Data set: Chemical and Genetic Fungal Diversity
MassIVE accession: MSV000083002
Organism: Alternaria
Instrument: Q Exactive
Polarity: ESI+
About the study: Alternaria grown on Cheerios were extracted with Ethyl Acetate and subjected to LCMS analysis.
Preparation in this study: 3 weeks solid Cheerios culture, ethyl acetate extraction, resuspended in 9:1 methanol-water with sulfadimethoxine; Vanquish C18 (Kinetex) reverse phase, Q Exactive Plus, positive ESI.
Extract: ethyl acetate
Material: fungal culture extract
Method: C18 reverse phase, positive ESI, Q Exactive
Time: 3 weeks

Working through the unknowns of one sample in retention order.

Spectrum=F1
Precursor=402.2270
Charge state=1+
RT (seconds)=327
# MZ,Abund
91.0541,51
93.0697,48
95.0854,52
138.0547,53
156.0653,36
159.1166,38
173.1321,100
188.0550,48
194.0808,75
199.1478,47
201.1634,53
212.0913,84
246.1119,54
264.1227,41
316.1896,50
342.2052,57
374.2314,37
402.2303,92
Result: Losses from the precursor: CO to 374.2314, C2H4O2 to 342.2052, C8H13NO5 to 199.1478. Candidate ion formulas, none certain: C23H32NO5+ 0.88. Under C23H32NO5+: assigned ions: 374.2314 C22H32NO4+, 342.2052 C21H28NO3+, 316.1896 C19H26NO3+, 264.1227 C14H18NO4+, 246.1119 C14H16NO3+, 212.0913 C10H14NO4+, 201.1634 C15H21+, 199.1478 C15H19+, 194.0808 C10H12NO3+, 188.0550 C7H10NO5+, 173.1321 C13H17+, 159.1166 C12H15+, 156.0653 C7H10NO3+, 138.0547 C7H8NO2+, 95.0854 C7H11+, 93.0697 C7H9+, 91.0541 C7H7+.

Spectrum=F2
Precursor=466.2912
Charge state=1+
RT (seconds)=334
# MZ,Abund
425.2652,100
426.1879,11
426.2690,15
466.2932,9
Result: Ion formula probably C27H41NNaO4+. This ion alone may not settle the call. (p = 0.84).
Peak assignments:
  425.2652: C25H38NaO4+
  466.2932: C27H41NNaO4+ precursor

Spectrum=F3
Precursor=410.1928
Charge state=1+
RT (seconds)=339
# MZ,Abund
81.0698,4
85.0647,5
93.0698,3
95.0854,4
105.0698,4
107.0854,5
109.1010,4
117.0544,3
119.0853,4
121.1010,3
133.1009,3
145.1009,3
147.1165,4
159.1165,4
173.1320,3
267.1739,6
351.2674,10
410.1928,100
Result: The ion is C22H29NNaO5+. This ion alone may not settle the call. (p = 0.91).
Peak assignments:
  81.0698: C6H9+
  85.0647: C5H9O+
  93.0698: C7H9+
  95.0854: C7H11+
  105.0698: C8H9+
  107.0854: C8H11+
  109.1010: C8H13+
  117.0544: C5H9O3+
  119.0853: C9H11+
  133.1009: C10H13+
  145.1009: C11H13+
  147.1165: C11H15+
  159.1165: C12H15+
  173.1320: C13H17+
  267.1739: C19H23O+
  410.1928: C22H29NNaO5+ precursor

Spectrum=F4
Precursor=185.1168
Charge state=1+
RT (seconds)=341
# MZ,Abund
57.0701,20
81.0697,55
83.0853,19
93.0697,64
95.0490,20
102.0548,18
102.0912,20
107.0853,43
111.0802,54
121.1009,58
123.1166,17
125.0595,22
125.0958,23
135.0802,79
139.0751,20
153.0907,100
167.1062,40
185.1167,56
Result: A weak lead: FA 9:2;O methyl ester, C10H16O3, [M+H]+. (p = 0.52).
Peak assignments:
  57.0701: C4H9+
  81.0697: C6H9+
  83.0853: C6H11+
  93.0697: C7H9+
  95.0490: C6H7O+
  107.0853: C8H11+
  111.0802: C7H11O+
  123.1166: C9H15+
  125.0595: C7H9O2+
  125.0958: C8H13O+
  135.0802: C9H11O+
  139.0751: C8H11O2+
  153.0907: C9H13O2+
  167.1062: C10H15O2+
  185.1167: C10H17O3+ precursor

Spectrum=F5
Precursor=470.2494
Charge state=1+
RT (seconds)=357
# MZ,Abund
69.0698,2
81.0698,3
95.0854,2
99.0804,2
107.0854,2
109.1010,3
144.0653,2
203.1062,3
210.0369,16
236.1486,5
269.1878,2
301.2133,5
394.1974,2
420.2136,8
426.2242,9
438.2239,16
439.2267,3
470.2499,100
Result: Losses from the precursor: CH4O to 438.2239. Fragments with one fitting formula: 144.0653 C6H10NO3+, 109.1010 C8H13+, 107.0854 C8H11+, 99.0804 C6H11O+, 95.0854 C7H11+, 81.0698 C6H9+, 69.0698 C5H9+. Candidate ion formulas, none certain: C20H41NO9P+ 0.42.

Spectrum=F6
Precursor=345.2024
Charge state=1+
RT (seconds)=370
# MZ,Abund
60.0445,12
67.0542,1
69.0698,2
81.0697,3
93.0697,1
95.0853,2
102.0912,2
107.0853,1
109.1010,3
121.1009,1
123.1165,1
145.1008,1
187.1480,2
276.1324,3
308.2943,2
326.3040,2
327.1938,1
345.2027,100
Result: The ion is C19H30NaO4+. This ion alone may not settle the call. (p = 0.94).
Peak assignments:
  67.0542: C5H7+
  69.0698: C5H9+
  81.0697: C6H9+
  93.0697: C7H9+
  95.0853: C7H11+
  107.0853: C8H11+
  109.1010: C8H13+
  123.1165: C9H15+
  145.1008: C11H13+
  187.1480: C14H19+
  276.1324: C14H21NaO4+•
  345.2027: C19H30NaO4+ precursor

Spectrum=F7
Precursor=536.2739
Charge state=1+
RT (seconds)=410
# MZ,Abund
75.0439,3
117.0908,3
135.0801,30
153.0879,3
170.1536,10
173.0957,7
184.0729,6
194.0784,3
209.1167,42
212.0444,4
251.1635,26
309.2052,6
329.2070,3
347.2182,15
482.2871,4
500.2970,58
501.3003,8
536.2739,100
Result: Ion C27H44ClNNaO6+, likely [M+Na]+ of C27H44ClNO6; structure open. This scan alone may not settle the call. (p = 0.82).
Peak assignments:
  75.0439: C3H7O2+
  117.0908: C6H13O2+
  135.0801: C9H11O+
  153.0879: C7H14NaO2+
  170.1536: C10H20NO+
  173.0957: C12H13O+
  194.0784: C8H13NNaO3+
  209.1167: C12H17O3+
  212.0444: C8H12ClNNaO2+
  251.1635: C15H23O3+
  309.2052: C18H29O4+
  329.2070: C19H30NaO3+
  347.2182: C19H32NaO4+
  500.2970: C27H43NNaO6+
  536.2739: C27H44ClNNaO6+ precursor

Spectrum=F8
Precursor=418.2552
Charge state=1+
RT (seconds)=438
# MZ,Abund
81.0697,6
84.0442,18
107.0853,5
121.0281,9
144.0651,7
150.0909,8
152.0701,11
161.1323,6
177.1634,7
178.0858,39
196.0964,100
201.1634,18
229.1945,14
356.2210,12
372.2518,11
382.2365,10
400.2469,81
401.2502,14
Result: Fragments with one fitting formula: 161.1323 C12H17+, 152.0701 C8H10NO2+, 150.0909 C9H12NO+, 144.0651 C6H10NO3+, 107.0853 C8H11+, 84.0442 C4H6NO+, 81.0697 C6H9+.

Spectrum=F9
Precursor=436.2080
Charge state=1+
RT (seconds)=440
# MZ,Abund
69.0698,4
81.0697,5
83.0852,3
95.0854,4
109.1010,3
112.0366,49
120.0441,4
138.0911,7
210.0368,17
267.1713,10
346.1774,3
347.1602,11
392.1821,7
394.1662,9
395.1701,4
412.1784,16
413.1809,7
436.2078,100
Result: Ion formula probably C24H31NNaO5+. This ion alone may not settle the call. (p = 0.83).
Peak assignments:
  69.0698: C5H9+
  81.0697: C6H9+
  83.0852: C6H11+
  95.0854: C7H11+
  109.1010: C8H13+
  112.0366: C3H7NNaO2+
  120.0441: C7H6NO+
  138.0911: C8H12NO+
  210.0368: C7H9NNaO5+
  267.1713: C17H24NaO+
  346.1774: C21H25NNaO2+
  347.1602: C21H24NaO3+
  392.1821: C22H27NNaO4+
  436.2078: C24H31NNaO5+ precursor

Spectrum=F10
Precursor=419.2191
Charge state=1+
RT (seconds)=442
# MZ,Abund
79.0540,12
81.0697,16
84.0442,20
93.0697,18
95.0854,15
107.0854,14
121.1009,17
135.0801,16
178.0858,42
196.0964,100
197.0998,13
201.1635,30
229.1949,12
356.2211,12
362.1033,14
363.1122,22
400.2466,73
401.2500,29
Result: Fragments with one fitting formula: 135.0801 C9H11O+, 107.0854 C8H11+, 95.0854 C7H11+, 93.0697 C7H9+, 84.0442 C4H6NO+, 81.0697 C6H9+, 79.0540 C6H7+.

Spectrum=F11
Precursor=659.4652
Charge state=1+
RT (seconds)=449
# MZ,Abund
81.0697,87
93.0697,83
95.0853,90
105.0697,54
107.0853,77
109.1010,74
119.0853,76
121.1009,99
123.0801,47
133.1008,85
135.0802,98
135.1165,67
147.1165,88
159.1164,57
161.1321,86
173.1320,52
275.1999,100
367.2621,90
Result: Candidate ion formulas, none certain: C43H63O5+ 0.82. If right, neutral C43H62O5, [M+H]+. Under C43H63O5+: fragment formulas: 367.2621 C25H35O2+, 275.1999 C18H27O2+, 173.1320 C13H17+, 161.1321 C12H17+, 159.1164 C12H15+, 147.1165 C11H15+, 135.1165 C10H15+, 135.0802 C9H11O+, 133.1008 C10H13+, 123.0801 C8H11O+, 119.0853 C9H11+, 109.1010 C8H13+, 107.0853 C8H11+, 105.0697 C8H9+, 95.0853 C7H11+, 93.0697 C7H9+, 81.0697 C6H9+.

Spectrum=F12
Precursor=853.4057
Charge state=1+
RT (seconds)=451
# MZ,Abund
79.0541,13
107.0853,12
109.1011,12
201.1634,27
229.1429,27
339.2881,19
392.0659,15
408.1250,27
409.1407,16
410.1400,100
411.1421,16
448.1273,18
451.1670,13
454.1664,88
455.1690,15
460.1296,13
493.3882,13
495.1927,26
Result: Fragments with one fitting formula: 109.1011 C8H13+, 107.0853 C8H11+, 79.0541 C6H7+.

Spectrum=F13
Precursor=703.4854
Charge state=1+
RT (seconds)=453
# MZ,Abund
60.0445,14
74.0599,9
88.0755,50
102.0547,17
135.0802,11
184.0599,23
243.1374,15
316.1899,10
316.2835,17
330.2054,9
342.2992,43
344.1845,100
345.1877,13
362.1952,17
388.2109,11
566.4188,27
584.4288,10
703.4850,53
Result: Fragments with one fitting formula: 135.0802 C9H11O+, 102.0547 C4H8NO2+, 88.0755 C4H10NO+, 74.0599 C3H8NO+, 60.0445 C2H6NO+.

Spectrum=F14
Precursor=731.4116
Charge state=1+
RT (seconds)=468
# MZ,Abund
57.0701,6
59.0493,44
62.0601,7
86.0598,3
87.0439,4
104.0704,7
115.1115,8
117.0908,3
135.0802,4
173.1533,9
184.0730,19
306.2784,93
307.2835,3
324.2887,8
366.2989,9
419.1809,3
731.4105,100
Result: Fragments with one fitting formula: 173.1533 C10H21O2+, 115.1115 C7H15O+, 104.0704 C4H10NO2+, 62.0601 C2H8NO+, 59.0493 C3H7O+, 57.0701 C4H9+.

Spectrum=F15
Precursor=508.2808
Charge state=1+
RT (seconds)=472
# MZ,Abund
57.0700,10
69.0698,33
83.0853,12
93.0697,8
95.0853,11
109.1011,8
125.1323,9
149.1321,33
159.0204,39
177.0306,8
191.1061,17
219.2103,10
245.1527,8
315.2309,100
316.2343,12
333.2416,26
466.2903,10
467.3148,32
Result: Fragments with one fitting formula: 149.1321 C11H17+, 125.1323 C9H17+, 109.1011 C8H13+, 95.0853 C7H11+, 93.0697 C7H9+, 83.0853 C6H11+, 69.0698 C5H9+, 57.0700 C4H9+. Candidate ion formulas, none certain: C27H43NO6P+ 0.32.
